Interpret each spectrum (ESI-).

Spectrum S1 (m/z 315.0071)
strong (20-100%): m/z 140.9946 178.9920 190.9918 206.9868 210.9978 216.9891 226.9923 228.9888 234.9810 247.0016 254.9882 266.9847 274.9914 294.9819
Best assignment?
Probably not a sample metabolite as such: cobalt adduct ion, CoC7H16N2O6S-. Confidence 0.58. The spectrum may be mixed. tR 370 s. CE 40.

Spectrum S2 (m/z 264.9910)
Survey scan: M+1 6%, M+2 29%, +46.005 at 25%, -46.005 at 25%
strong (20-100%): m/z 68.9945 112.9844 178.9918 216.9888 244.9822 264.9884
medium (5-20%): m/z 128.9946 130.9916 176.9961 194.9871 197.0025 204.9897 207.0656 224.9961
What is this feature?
Best ion formula, uncertain: C8H2F7O2-. The selected precursor is its M+2 isotope peak. Confidence 0.70. tR 366 s. CE 40.

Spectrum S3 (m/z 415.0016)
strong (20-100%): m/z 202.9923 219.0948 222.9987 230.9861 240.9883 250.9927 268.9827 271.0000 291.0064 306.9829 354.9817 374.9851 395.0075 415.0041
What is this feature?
Formula candidates: C13H11N4O8S2- 0.17. Mass differences fit C2H4O2 to 354.9817. The spectrum may be mixed. tR 372 s. CE 40.

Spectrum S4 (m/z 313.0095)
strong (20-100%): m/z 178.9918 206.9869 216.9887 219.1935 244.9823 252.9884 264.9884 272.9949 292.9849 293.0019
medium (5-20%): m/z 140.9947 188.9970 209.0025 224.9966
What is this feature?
Mass differences fit HF to 293.0019, C2H4O2 to 252.9884. The spectrum may be mixed. tR 371 s. CE 40.

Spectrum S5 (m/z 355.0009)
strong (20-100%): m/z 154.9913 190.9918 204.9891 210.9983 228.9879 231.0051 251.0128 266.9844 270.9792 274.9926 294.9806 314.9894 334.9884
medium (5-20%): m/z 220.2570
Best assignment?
Probably not a sample metabolite as such: cobalt adduct ion, CoC9H16N2O7S-. Confidence 0.51. The spectrum may be mixed. tR 369 s. CE 40.

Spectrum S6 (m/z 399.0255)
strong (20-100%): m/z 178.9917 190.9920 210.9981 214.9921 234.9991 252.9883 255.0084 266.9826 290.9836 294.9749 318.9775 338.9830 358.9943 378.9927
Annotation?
Reads as metal adduct ion. Confidence 0.55. The spectrum may be mixed. tR 376 s. CE 40.

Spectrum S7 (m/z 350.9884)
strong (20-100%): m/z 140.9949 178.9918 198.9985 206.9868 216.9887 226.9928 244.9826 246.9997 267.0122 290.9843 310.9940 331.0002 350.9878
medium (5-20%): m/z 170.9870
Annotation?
Formula candidates: C8H9N4O8P2- 0.21. The spectrum may be mixed. tR 367 s. CE 40.

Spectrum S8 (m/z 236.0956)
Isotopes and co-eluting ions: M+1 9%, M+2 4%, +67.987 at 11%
strong (20-100%): m/z 79.9561 103.9189 216.9888 236.0958 [C9H18NO4S- precursor]
medium (5-20%): m/z 87.9241 102.9475 126.1275 [C8H16N-] 146.9377 172.1334 [C9H18NO2- (loss of O2S)]
weak (0-5%): m/z 170.9866 190.9279 197.0023 215.9958 221.8790
Best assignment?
Likely formula C9H19NO4S ([M-H]-, ion C9H18NO4S-). Confidence 0.85. tR 367 s. CE 40.
Candidates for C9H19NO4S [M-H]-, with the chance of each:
  0.34 (dibutylamino)-oxomethanesulfonic acid, CCCCN(CCCC)C(=O)S(=O)(=O)O
  0.66 other

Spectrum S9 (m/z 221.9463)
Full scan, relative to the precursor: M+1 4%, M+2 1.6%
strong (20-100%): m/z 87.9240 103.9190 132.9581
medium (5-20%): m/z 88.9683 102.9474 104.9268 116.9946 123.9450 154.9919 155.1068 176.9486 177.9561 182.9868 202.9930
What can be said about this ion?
Reads as inorganic or metal-containing ion. Confidence 0.80. tR 366 s. CE 40.

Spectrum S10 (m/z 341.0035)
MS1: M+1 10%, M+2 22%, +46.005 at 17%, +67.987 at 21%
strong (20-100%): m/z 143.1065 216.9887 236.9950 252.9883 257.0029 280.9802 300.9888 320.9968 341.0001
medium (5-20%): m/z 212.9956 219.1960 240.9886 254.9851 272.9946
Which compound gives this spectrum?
Mass differences fit HF to 320.9968, C2H4O2 to 280.9802. tR 372 s. CE 40.

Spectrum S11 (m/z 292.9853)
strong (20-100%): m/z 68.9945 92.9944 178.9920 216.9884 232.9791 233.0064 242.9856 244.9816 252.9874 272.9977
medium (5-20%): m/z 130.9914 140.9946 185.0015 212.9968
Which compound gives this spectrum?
Mass differences fit CH4S to 244.9816. The spectrum may be mixed. tR 376 s. CE 40.

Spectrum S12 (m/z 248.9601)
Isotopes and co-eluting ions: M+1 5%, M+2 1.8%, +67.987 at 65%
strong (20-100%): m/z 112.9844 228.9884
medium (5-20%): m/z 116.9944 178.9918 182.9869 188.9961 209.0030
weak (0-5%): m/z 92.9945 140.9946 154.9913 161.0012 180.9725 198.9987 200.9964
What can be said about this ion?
Probably not a sample metabolite as such: salt cluster ion, C4O4F6Na-. Confidence 0.97. tR 373 s. CE 40.

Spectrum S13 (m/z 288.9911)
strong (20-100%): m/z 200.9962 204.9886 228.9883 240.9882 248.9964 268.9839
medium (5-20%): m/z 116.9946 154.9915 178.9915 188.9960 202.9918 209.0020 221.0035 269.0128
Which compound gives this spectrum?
Mass differences fit HF to 268.9839, CH4S to 240.9882. The spectrum may be mixed. tR 375 s. CE 40.

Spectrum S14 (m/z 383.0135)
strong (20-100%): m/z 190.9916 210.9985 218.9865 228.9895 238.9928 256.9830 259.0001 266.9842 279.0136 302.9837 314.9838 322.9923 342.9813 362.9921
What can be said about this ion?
Formula candidates: C17H16ClO4S2- 0.09. Mass differences fit C2H4O2 to 322.9923. The spectrum may be mixed. tR 374 s. CE 40.

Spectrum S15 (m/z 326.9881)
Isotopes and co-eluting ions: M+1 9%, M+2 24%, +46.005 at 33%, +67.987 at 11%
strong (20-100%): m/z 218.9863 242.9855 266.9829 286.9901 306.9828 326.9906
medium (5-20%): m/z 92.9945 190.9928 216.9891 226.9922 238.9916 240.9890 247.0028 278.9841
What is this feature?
Mass differences fit HF to 306.9828, CH4S to 278.9841, C3H2O3 to 240.9890. tR 372 s. CE 40.

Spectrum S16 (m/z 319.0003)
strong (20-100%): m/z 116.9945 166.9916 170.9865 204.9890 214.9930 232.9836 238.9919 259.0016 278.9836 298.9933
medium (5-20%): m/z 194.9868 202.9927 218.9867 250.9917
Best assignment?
Mass differences fit HF to 298.9933. The spectrum may be mixed. tR 371 s. CE 40.

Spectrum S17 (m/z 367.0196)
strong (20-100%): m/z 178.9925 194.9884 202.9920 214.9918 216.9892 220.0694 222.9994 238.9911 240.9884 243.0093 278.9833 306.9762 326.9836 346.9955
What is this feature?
Formula candidates: C9H11N4O10S- 0.12. The spectrum may be mixed. tR 370 s. CE 40.

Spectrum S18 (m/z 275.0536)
strong (20-100%): m/z 92.9946 [C3H2NaO2-] 131.0491 [C9H7O-] 207.0656 [C11H11O4- (loss of CHNaO2)] 214.9924 254.9844
medium (5-20%): m/z 68.9944 [CH2NaO2-] 140.9947 158.9851 178.9924 206.8975 206.9866 226.9924 234.9750 234.9977
What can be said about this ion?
Likely formula C11H12O4 ([M-H+HCOONa]-, ion C12H12NaO6-). Another ion of the same compound would help confirm this. Confidence 0.84. The spectrum may be mixed. tR 366 s. CE 40.

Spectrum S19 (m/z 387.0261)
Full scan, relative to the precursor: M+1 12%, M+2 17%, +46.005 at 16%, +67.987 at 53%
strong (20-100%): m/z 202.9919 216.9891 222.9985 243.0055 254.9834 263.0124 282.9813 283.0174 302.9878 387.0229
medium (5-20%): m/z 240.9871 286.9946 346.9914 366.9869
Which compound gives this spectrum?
Formula candidates: C15H10F3N2O5S- 0.09. Mass differences fit C5H8O4 to 254.9834. tR 369 s. CE 40.

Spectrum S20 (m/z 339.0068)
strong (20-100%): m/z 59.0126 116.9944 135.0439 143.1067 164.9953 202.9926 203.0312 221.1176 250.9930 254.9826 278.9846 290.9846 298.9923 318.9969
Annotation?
Mass differences fit HF to 318.9969, C2H4O2 to 278.9846. The spectrum may be mixed. tR 371 s. CE 40.

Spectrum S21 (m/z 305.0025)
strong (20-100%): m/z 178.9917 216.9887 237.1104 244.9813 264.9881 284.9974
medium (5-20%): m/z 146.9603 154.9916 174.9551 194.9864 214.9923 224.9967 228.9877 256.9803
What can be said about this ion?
Reads as metal adduct ion. Confidence 0.66. The spectrum may be mixed. tR 377 s. CE 40.

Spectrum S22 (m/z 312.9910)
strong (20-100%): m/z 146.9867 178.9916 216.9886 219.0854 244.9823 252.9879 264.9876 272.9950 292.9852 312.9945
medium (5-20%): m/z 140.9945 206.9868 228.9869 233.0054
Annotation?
Mass differences fit HF to 292.9852, CH4S to 264.9876. The spectrum may be mixed. tR 374 s. CE 40.

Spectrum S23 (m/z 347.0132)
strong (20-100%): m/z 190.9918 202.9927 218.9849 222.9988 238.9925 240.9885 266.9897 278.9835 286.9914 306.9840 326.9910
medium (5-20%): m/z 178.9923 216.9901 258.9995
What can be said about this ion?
Reads as metal adduct ion. This scan alone may not settle the call. Confidence 0.69. The spectrum may be mixed. tR 370 s. CE 40.

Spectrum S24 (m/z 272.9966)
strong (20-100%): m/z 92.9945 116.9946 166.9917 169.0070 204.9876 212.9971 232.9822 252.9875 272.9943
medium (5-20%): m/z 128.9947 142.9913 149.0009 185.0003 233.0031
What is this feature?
Mass differences fit HF to 252.9875. The spectrum may be mixed. tR 365 s. CE 40.

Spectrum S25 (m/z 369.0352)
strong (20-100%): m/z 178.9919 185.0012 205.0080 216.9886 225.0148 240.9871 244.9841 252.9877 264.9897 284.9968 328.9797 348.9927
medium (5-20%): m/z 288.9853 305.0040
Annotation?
Formula candidates: C9H13N4O10S- 0.09. The spectrum may be mixed. tR 369 s. CE 40.

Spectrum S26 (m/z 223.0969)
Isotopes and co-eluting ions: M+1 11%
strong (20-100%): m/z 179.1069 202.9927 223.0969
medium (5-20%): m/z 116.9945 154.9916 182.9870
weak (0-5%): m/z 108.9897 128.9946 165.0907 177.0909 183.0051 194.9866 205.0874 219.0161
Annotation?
The ion is C12H15O4-. tR 372 s. CE 40.

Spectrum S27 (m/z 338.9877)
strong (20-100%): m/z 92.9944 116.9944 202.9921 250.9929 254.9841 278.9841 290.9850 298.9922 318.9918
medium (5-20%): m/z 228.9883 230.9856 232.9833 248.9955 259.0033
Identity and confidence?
Mass differences fit CH4S to 290.9850. The spectrum may be mixed. tR 374 s. CE 40.

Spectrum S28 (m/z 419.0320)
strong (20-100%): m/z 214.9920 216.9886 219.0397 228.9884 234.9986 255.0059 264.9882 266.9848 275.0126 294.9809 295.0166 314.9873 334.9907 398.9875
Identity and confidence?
Formula candidates: C13H15N4O8S2- 0.37. The spectrum may be mixed. tR 374 s. CE 40.

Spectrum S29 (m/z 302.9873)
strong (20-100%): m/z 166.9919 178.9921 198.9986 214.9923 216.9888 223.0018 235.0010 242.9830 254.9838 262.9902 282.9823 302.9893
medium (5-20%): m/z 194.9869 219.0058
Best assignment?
Reads as inorganic or metal-containing ion. This scan alone may not settle the call. Confidence 0.71. The spectrum may be mixed. tR 369 s. CE 40.

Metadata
Organism or sample type: Edwardsiella tarda
Instrument: Agilent 6470A
Time: 5 h
Strain: ATCC 15947
Material: Bacterial cells
Treatment: exogenous L-arginine
Medium: M9 minimal medium
Sample metadata: sample source: Wild-type
Study: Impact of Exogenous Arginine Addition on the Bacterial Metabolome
